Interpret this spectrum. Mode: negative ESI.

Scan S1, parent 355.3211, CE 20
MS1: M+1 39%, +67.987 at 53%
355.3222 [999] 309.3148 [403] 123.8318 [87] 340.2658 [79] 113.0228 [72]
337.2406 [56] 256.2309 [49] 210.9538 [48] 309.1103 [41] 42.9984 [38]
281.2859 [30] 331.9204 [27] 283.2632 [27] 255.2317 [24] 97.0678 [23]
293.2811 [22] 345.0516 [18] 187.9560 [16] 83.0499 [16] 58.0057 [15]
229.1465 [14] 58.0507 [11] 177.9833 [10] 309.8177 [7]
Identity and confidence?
Ion formula probably C22H43O3-. Observed at 4.2 min.

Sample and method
Study organism: Mesocricetus auratus
Instrument: Agilent 6545 QTOF
Run details: chromatography: Reversed phase; Agilent InfinityLab Poroshell 120 EC-C18 (100 x 3mm,2.7um); material: Brain
Dataset: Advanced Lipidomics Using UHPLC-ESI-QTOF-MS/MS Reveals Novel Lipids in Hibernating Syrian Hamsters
